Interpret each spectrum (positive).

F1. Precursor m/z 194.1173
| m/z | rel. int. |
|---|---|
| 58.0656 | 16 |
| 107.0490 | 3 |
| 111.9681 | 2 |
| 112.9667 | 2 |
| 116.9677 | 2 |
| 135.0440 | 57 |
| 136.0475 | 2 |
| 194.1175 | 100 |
[M]+ of C11H16NO2; best candidate, uncertain: (4-carboxyphenyl)methyl-trimethylazanium, C[N+](C)(C)Cc1ccc(C(=O)O)cc1. Estimated probability 0.58. RT = 6.6 min.
Ranked candidates for C11H16NO2 [M]+: (4-carboxyphenyl)methyl-trimethylazanium, C[N+](C)(C)Cc1ccc(C(=O)O)cc1 58%; (3-carboxyphenyl)methyl-trimethylazanium, C[N+](C)(C)Cc1cccc(C(=O)O)c1 6%; something else 36%
Peak assignments: 58.0656: C3H8N+; 107.0490: C7H7O+ (C4H9NO lost); 135.0440: C8H7O2+ (C3H9N lost); 194.1175: C11H16NO2+ precursor

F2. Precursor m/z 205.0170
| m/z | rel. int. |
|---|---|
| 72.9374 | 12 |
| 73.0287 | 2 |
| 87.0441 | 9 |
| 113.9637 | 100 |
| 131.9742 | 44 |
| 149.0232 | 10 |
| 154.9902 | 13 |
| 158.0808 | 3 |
Likely inorganic or metal-containing ion. Estimated probability 0.80. RT = 6.6 min

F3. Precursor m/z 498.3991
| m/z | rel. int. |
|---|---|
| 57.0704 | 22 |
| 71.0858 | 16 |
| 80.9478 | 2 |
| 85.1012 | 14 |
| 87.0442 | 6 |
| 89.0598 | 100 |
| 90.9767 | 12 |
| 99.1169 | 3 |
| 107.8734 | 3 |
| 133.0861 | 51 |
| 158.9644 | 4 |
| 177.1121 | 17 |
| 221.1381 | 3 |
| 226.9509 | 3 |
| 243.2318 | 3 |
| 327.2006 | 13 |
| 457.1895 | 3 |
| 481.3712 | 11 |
Tentatively CCCCCCCCCCCOCCOCCOCCOCCOCCOCCOCCO or a related isomer (C25H52O8, [M+NH4]+). Class: Organooxygen compounds. Estimated probability 0.69. RT = 6.6 min.
Ranked candidates for C25H52O8 [M+NH4]+: CCCCCCCCCCCOCCOCCOCCOCCOCCOCCOCCO 69%; something else 31%
Peak assignments: 57.0704: C4H9+; 71.0858: C5H11+; 85.1012: C6H13+; 87.0442: C4H7O2+; 89.0598: C4H9O2+; 133.0861: C6H13O3+; 177.1121: C8H17O4+; 327.2006: C14H31O8+; 481.3712: C25H53O8+ (NH3 lost)

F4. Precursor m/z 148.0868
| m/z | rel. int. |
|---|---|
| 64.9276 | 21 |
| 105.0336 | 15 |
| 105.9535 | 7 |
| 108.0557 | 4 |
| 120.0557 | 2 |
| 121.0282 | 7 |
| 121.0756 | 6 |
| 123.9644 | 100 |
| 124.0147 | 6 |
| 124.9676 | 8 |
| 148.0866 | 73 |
Best ion formula, uncertain: C8H10N3+. This scan alone may not settle the call. Much of the strong signal is not assigned to this ion. RT = 6.6 min

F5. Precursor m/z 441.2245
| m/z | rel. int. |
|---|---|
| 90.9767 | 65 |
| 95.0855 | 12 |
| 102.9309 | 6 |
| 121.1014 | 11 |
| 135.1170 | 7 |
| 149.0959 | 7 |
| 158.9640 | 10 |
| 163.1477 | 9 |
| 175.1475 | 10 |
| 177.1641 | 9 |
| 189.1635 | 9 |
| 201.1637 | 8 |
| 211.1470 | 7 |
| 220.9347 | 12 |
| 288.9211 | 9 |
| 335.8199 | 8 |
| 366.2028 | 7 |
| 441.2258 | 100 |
Best ion formula, uncertain: C24H34NaO6+. This scan alone may not settle the call. RT = 6.6 min

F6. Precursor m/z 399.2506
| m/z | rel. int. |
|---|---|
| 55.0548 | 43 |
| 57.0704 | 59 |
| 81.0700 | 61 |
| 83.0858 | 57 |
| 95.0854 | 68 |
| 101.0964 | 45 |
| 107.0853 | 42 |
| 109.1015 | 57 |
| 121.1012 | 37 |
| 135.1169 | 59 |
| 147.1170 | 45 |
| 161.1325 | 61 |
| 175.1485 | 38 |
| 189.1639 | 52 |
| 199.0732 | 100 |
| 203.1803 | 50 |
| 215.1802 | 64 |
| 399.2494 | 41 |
[M+H]+ of C18H39O7P; probably Tri(butoxyethyl)phosphate, CCCCOCCOP(=O)(OCCOCCCC)OCCOCCCC or a near isomer. Estimated probability 0.76. RT = 6.6 min.
Ranked candidates for C18H39O7P [M+H]+: Tri(butoxyethyl)phosphate, CCCCOCCOP(=O)(OCCOCCCC)OCCOCCCC 48%; tris(6-hydroxyhexyl) phosphate, O=P(OCCCCCCO)(OCCCCCCO)OCCCCCCO 7%; something else 45%
Peak assignments: 55.0548: C4H7+; 57.0704: C4H9+; 81.0700: C6H9+; 83.0858: C6H11+; 95.0854: C7H11+; 101.0964: C6H13O+; 107.0853: C8H11+; 109.1015: C8H13+; 121.1012: C9H13+; 135.1169: C10H15+; 147.1170: C11H15+; 161.1325: C12H17+; 175.1485: C13H19+; 189.1639: C14H21+; 199.0732: C6H16O5P+; 203.1803: C15H23+; 215.1802: C16H23+; 399.2494: C18H40O7P+ precursor

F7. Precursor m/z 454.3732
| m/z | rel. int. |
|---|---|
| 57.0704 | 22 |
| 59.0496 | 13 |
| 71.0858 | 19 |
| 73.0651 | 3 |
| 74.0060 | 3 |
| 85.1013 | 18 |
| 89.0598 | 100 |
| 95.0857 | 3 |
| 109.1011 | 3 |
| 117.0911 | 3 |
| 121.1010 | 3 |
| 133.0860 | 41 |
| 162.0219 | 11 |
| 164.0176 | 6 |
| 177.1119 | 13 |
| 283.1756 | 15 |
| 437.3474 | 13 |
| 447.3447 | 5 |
Tentatively CCCCCCCCCCCOCCOCCOCCOCCOCCOCCO or a related isomer (C23H48O7, [M+NH4]+). Class: Organooxygen compounds. Estimated probability 0.66. RT = 6.6 min.
Ranked candidates for C23H48O7 [M+NH4]+: CCCCCCCCCCCOCCOCCOCCOCCOCCOCCO 66%; something else 34%
Peak assignments: 57.0704: C4H9+; 59.0496: C3H7O+; 71.0858: C5H11+; 85.1013: C6H13+; 89.0598: C4H9O2+; 133.0860: C6H13O3+; 177.1119: C8H17O4+; 283.1756: C12H27O7+; 437.3474: C23H49O7+ (NH3 lost)

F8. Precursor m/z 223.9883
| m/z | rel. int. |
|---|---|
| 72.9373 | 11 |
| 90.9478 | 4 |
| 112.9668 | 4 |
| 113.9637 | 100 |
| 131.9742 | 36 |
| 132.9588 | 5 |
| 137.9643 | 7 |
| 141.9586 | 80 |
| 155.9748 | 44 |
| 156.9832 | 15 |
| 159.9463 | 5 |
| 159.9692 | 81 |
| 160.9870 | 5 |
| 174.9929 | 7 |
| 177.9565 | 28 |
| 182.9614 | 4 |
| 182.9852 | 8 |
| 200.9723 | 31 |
Likely inorganic or metal-containing ion. Estimated probability 0.80. RT = 6.7 min

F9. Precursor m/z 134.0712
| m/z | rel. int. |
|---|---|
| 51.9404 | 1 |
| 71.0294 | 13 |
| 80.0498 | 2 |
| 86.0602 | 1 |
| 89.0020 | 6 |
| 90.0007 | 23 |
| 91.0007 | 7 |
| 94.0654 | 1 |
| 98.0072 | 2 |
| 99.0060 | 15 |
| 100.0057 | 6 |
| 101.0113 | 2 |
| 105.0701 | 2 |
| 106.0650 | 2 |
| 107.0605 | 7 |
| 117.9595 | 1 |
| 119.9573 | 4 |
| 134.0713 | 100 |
Best ion formula, uncertain: C7H8N3+. Possibly formed in the source. RT = 6.7 min

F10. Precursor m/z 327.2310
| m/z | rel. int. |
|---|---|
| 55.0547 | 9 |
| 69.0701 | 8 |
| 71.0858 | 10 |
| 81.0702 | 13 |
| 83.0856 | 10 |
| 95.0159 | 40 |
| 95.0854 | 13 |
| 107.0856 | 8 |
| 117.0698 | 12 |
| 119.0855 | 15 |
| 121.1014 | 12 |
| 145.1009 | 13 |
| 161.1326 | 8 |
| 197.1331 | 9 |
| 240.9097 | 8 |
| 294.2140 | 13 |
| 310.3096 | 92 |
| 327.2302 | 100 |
Best ion formula, uncertain: C22H31O2+. RT = 6.8 min

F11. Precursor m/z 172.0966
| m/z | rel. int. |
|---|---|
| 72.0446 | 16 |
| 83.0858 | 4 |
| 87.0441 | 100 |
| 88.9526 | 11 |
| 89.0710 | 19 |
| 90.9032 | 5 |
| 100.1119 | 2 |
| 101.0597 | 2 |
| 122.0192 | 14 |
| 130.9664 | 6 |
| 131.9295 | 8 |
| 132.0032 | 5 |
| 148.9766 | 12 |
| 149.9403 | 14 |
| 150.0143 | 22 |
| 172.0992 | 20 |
Best ion formula, uncertain: C8H14NO3+. Estimated probability 0.72. RT = 6.8 min.
Peak assignments: 72.0446: C3H6NO+; 87.0441: C4H7O2+ (C4H7NO lost)

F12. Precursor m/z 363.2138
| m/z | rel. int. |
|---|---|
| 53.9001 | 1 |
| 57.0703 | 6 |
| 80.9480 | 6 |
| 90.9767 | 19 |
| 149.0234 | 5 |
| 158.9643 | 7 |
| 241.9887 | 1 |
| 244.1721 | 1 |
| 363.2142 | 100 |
Best ion formula, uncertain: C19H32NaO5+. Another ion of the same compound would help confirm this. RT = 6.8 min

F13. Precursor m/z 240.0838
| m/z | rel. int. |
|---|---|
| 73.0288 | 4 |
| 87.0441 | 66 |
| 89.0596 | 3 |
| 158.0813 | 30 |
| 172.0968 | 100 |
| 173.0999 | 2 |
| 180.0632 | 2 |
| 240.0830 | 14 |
Best ion formula, uncertain: C9H15NNaO5+. Another ion of the same compound would help confirm this. Estimated probability 0.83. RT = 6.8 min.
Peak assignments: 73.0288: C3H5O2+; 87.0441: C4H7O2+; 158.0813: C7H12NO3+ (C2H3NaO2 lost); 172.0968: C8H14NO3+ (CHNaO2 lost); 240.0830: C9H15NNaO5+ precursor

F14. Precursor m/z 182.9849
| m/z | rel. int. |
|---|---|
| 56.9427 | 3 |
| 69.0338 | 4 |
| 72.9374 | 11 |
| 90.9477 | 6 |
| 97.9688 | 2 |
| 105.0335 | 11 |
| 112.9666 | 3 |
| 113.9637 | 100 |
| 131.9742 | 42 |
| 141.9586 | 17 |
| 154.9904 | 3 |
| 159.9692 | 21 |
Likely inorganic or metal-containing ion. Estimated probability 0.80. RT = 6.8 min

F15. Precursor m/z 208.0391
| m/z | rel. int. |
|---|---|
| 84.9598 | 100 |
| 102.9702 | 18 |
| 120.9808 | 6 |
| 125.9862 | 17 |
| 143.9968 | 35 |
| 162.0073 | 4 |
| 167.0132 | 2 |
Likely calcium adduct ion: CaC7H10N3O2+. Estimated probability 0.80. RT = 6.8 min

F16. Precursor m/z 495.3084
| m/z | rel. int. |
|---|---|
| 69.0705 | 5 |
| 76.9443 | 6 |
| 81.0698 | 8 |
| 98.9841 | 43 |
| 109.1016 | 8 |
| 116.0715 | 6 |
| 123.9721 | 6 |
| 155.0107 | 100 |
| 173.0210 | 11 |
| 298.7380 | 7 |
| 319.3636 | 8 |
C24H48O8P+; most likely C24H47O8P as [M+H]+. No structure assigned. Class: Glycerophospholipids. Estimated probability 0.96. RT = 6.8 min.
Peak assignments: 69.0705: C5H9+; 81.0698: C6H9+; 98.9841: H4O4P+; 109.1016: C8H13+; 155.0107: C3H8O5P+; 173.0210: C3H10O6P+

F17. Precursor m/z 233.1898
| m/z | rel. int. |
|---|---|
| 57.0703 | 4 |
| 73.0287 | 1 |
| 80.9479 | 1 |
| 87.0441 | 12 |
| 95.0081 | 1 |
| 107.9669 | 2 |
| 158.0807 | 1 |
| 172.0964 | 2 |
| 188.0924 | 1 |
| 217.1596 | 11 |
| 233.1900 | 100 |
Ion formula C16H25O+; adduct and structure open. This scan alone may not settle the call. RT = 6.8 min

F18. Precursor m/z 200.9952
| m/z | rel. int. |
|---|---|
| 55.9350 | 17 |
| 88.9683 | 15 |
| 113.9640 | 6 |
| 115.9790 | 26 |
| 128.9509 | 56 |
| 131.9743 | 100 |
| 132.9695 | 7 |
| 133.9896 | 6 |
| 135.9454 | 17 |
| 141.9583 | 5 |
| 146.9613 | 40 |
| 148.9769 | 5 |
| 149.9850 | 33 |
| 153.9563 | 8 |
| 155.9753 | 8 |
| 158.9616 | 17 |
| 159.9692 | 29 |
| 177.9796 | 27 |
Likely inorganic or metal-containing ion. Estimated probability 0.80. RT = 6.8 min

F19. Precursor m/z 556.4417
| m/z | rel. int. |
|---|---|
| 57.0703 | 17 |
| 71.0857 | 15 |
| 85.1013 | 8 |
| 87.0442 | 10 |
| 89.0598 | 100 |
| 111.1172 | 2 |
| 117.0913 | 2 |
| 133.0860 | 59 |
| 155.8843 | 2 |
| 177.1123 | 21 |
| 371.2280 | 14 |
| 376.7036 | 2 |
[M+NH4]+ of C28H58O9; probably Octaethylene glycol monododecyl ether, CCCCCCCCCCCCOCCOCCOCCOCCOCCOCCOCCOCCO or a near isomer. Estimated probability 0.74. RT = 6.9 min.
Ranked candidates for C28H58O9 [M+NH4]+: Octaethylene glycol monododecyl ether, CCCCCCCCCCCCOCCOCCOCCOCCOCCOCCOCCOCCO 74%; something else 26%
Peak assignments: 57.0703: C4H9+; 71.0857: C5H11+; 85.1013: C6H13+; 87.0442: C4H7O2+; 89.0598: C4H9O2+; 133.0860: C6H13O3+; 177.1123: C8H17O4+; 371.2280: C16H35O9+

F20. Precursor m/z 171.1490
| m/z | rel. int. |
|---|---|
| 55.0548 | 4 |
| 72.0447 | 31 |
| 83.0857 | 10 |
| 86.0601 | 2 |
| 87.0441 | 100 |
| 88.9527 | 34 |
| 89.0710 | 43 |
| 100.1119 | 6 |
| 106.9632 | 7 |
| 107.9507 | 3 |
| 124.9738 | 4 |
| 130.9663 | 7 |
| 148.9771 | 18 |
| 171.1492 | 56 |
C9H19N2O+; most likely C9H18N2O as [M+H]+. No structure assigned. Much of the strong signal is not assigned to this ion. RT = 6.9 min

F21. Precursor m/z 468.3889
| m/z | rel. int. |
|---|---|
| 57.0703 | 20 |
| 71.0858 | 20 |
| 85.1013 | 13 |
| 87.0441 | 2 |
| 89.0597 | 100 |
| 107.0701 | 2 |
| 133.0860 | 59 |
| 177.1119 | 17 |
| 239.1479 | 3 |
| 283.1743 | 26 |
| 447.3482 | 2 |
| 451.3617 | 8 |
Tentatively Hexaethylene glycol monododecyl ether, CCCCCCCCCCCCOCCOCCOCCOCCOCCOCCO or a related isomer (C24H50O7, [M+NH4]+). Estimated probability 0.57. RT = 6.9 min.
Ranked candidates for C24H50O7 [M+NH4]+: Hexaethylene glycol monododecyl ether, CCCCCCCCCCCCOCCOCCOCCOCCOCCOCCO 57%; something else 43%
Peak assignments: 57.0703: C4H9+; 71.0858: C5H11+; 85.1013: C6H13+; 283.1743: C12H27O7+; 451.3617: C24H51O7+ (NH3 lost)

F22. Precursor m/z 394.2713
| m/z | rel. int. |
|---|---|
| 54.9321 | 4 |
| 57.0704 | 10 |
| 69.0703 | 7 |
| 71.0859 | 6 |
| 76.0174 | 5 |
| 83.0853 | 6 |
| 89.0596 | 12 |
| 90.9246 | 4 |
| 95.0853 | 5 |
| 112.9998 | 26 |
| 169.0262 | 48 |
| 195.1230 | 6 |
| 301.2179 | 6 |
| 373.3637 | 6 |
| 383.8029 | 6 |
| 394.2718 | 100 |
Likely the lipid NAE 22:6 (C24H37NO2, [M+Na]+). Another ion of the same compound would help confirm this. Estimated probability 0.70. RT = 6.9 min.
Peak assignments: 57.0704: C4H9+; 69.0703: C5H9+; 71.0859: C5H11+; 83.0853: C6H11+; 95.0853: C7H11+; 169.0262: C9H6NaO2+; 394.2718: C24H37NNaO2+ precursor

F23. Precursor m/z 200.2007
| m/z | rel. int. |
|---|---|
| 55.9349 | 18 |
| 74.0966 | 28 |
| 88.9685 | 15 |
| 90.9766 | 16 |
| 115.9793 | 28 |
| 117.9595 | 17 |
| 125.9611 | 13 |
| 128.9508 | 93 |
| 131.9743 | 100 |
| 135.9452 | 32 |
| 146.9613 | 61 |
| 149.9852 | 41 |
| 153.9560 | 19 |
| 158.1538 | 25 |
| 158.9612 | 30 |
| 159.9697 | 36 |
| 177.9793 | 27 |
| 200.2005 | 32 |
Ion formula C12H26NO+; adduct and structure open. This scan alone may not settle the call. Much of the strong signal is not assigned to this ion. RT = 7.0 min

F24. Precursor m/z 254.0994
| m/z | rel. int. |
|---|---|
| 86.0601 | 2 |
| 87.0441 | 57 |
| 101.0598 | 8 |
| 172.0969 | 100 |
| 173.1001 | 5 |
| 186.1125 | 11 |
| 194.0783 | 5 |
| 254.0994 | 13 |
[M+Na]+ of C10H17NO5; best candidate, uncertain: 2-[acetyl(2-acetyloxyethyl)amino]ethyl acetate, CC(=O)OCCN(CCOC(C)=O)C(C)=O. Estimated probability 0.65. RT = 7.0 min.
Ranked candidates for C10H17NO5 [M+Na]+: 2-[acetyl(2-acetyloxyethyl)amino]ethyl acetate, CC(=O)OCCN(CCOC(C)=O)C(C)=O 65%; something else 35%
Peak assignments: 87.0441: C4H7O2+; 101.0598: C5H9O2+; 172.0969: C8H14NO3+ (C2H3NaO2 lost); 186.1125: C9H16NO3+ (CHNaO2 lost); 194.0783: C8H13NNaO3+ (C2H4O2 lost); 254.0994: C10H17NNaO5+ precursor

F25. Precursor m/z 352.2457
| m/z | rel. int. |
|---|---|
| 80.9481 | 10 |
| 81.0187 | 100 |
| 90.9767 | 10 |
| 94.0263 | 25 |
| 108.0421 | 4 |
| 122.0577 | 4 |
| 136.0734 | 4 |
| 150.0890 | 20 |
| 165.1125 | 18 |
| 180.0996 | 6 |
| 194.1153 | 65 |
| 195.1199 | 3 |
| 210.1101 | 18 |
C18H35NNaO4+; most likely C18H35NO4 as [M+Na]+. No structure assigned. Estimated probability 0.77. RT = 7.0 min.
Ranked candidates for C18H35NO4 [M+Na]+: CCCCCCCCC1OOC(CCCCCCCC(N)=O)O1 (in silico) 19%; something else 81%
Peak assignments: 81.0187: CH5O4+; 94.0263: C3H5NNaO+; 150.0890: C7H13NNaO+; 165.1125: C7H17O4+; 180.0996: C8H15NNaO2+; 194.1153: C9H17NNaO2+; 210.1101: C9H17NNaO3+

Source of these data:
Species: Mus musculus
MS platform: Q Exactive
Study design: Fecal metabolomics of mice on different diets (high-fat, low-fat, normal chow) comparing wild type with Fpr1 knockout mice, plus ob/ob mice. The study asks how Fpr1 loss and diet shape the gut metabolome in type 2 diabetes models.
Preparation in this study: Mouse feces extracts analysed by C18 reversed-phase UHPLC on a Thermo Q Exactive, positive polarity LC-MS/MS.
Medium: normal chow diet
Material: feces
Genotype: Fpr1 knockout
Dataset: SEED - Fpr1
Keywords: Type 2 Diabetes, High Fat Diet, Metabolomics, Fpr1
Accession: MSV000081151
